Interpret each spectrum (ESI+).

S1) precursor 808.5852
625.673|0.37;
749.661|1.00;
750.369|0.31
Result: Composition C44H84NNaO8P+; not identified further. A better scan would help confirm this. Some main peaks are unassigned, so the spectrum may be mixed. Observed at 20.7 min.

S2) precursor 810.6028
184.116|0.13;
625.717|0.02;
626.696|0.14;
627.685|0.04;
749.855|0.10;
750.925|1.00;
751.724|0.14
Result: Best ion formula, uncertain: C46H85NO8P+. A better scan would help confirm this. Some main peaks are unassigned, so the spectrum may be mixed. Observed at 20.8 min.

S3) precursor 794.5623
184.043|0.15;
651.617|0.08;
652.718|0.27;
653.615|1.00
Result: Best ion formula, uncertain: C45H79NO8P+. What was isolated is the M+2 isotope of that ion. Observed at 20.8 min.

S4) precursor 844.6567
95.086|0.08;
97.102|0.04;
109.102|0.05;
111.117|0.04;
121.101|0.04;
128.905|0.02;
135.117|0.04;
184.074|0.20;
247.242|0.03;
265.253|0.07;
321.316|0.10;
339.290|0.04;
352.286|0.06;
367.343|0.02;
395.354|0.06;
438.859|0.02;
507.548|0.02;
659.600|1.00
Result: Small ions: 109.102 C8H13+, 95.086 C7H11+. No formula scored well. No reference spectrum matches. Observed at 20.9 min.

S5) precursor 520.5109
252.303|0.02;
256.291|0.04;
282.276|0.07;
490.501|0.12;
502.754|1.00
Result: Reads as inorganic or metal-containing ion. Observed at 20.9 min.

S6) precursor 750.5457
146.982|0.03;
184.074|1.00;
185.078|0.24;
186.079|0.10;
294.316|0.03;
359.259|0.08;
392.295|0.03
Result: Best ion formula, uncertain: C43H77NO7P+. Observed at 21.0 min.
Peak assignments: 359.259 C23H35O3+; 184.074 C5H15NO4P+

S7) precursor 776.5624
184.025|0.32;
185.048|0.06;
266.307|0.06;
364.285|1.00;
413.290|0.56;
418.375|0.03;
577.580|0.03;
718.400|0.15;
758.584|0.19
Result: Tentatively the lipid PE 40:5 (C45H80NO8P, [M+H-H2O]+). Observed at 21.0 min.

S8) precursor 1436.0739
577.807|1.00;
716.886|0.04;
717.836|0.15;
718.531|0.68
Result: Best ion formula, uncertain: C78H153N2O16P2+. This ion alone may not settle the call. Some main peaks are unassigned, so the spectrum may be mixed. Observed at 21.0 min.

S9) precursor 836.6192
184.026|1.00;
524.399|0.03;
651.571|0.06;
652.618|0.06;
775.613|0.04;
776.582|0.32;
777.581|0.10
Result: Best ion formula, uncertain: C48H87NO8P+. Some main peaks are unassigned, so the spectrum may be mixed. Observed at 21.0 min.

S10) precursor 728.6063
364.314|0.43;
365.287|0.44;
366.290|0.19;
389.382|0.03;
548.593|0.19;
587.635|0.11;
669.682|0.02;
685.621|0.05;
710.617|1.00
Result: Composition C42H82NO8+; not identified further. A better scan would help confirm this. Observed at 21.2 min.

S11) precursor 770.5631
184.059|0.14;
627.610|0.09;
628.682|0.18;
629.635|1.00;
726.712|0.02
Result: Best ion formula, uncertain: C43H79NO8P+. What was isolated is the M+2 isotope of that ion. Observed at 21.2 min.

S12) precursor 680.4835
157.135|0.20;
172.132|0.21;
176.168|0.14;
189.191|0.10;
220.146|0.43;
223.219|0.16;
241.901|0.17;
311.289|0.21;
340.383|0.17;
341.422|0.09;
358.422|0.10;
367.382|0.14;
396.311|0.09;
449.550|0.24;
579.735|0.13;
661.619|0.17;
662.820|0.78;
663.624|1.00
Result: Composition C42H67NO4P+; not identified further. This ion alone may not settle the call. Some main peaks are unassigned, so the spectrum may be mixed. Observed at 21.3 min.

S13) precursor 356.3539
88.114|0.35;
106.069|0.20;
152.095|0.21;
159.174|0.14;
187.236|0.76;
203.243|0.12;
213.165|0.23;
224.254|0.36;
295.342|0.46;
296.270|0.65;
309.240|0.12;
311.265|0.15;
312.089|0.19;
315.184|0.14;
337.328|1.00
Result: Best ion formula, uncertain: C22H46NO2+. Some main peaks are unassigned, so the spectrum may be mixed. Observed at 21.4 min.

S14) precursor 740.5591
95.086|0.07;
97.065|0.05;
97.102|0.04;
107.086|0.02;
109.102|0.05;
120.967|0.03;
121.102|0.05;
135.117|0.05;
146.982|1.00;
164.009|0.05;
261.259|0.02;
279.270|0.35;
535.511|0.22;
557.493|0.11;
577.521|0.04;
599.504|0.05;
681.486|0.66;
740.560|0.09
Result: Likely formula C40H80NO7P ([M+Na]+, ion C40H80NNaO7P+). Observed at 21.4 min.
Peak assignments: 740.560 C40H80NNaO7P+ (precursor); 681.486 C37H71NaO7P+ (C3H9N lost); 577.521 C37H69O4+; 557.493 C35H66NaO3+; 535.511 C35H67O3+; 279.270 C19H35O+; 164.009 C2H8NNaO4P+; 146.982 C2H5NaO4P+; 135.117 C10H15+; 121.102 C9H13+; 109.102 C8H13+; 97.065 C6H9O+; 95.086 C7H11+

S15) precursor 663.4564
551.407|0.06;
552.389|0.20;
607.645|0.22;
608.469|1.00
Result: Composition C42H64O4P+; not identified further. A better scan would help confirm this. Some main peaks are unassigned, so the spectrum may be mixed. Observed at 21.5 min.

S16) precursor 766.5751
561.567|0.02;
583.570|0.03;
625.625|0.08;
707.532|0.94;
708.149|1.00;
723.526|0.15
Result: Best ion formula, uncertain: C44H81NO7P+. A better scan would help confirm this. Observed at 21.5 min.

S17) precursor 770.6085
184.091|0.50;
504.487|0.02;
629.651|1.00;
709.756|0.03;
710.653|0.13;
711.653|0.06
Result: Tentatively the lipid PC O-36:3 (C44H84NO7P, [M+H]+). A better scan would help confirm this. Observed at 21.5 min.

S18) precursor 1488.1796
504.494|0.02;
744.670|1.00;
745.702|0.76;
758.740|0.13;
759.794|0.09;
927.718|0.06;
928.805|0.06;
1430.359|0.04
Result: Best ion formula, uncertain: C84H165N2O14P2+. This ion alone may not settle the call. Some main peaks are unassigned, so the spectrum may be mixed. Observed at 21.6 min.

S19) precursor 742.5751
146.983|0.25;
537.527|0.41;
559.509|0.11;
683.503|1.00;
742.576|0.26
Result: Likely formula C40H82NO7P ([M+Na]+, ion C40H82NNaO7P+). Observed at 21.6 min.
Peak assignments: 742.576 C40H82NNaO7P+ (precursor); 683.503 C37H73NaO7P+ (C3H9N lost); 559.509 C35H68NaO3+; 537.527 C35H69O3+; 146.983 C2H5NaO4P+

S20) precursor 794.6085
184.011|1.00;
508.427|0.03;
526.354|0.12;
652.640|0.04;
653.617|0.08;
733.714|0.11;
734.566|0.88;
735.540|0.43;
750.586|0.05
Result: Best ion formula, uncertain: C44H86NNaO7P+. A better scan would help confirm this. Observed at 21.7 min.

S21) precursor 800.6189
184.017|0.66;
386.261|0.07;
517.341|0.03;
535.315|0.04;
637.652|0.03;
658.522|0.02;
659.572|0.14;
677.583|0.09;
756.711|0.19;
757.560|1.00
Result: Best ion formula, uncertain: C45H87NO8P+. Observed at 21.8 min.

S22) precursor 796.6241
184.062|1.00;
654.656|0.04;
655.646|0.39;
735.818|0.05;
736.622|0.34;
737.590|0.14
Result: Best ion formula, uncertain: C46H87NO7P+. A better scan would help confirm this. Observed at 21.9 min.
Peak assignments: 737.590 C44H82O6P+ (C2H5NO lost); 184.062 C8H10NO4+

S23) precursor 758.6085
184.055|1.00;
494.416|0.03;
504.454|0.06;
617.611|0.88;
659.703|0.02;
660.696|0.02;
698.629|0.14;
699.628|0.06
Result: Best ion formula, uncertain: C43H85NO7P+. A better scan would help confirm this. Observed at 22.0 min.

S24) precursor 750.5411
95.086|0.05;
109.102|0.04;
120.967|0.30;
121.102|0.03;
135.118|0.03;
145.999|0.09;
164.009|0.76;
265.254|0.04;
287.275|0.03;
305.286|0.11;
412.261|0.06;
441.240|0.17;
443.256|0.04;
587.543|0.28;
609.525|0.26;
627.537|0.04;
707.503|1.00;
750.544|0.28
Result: Tentatively the lipid PE O-36:3 (C41H78NO7P, [M+Na]+). This ion alone may not settle the call. Observed at 22.1 min.
Peak assignments: 750.544 C41H78NNaO7P+ (precursor); 707.503 C39H73NaO7P+ (C2H5N lost); 587.543 C39H71O3+; 441.240 C21H39NaO6P+; 412.261 C20H40NNaO4P+; 305.286 C21H37O+; 164.009 C2H8NNaO4P+; 145.999 C2H6NNaO3P+; 95.086 C7H11+

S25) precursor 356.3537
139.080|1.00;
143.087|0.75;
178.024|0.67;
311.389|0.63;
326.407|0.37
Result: Composition C22H46NO2+; not identified further. Some main peaks are unassigned, so the spectrum may be mixed. Observed at 22.1 min.

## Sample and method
Source: Homo sapiens
Instrument: LTQ Orbitrap Velos
Time: 48 h
Material: cells
Treatment: viral protein orf7a plasmid
Strain: HEK293T
Project: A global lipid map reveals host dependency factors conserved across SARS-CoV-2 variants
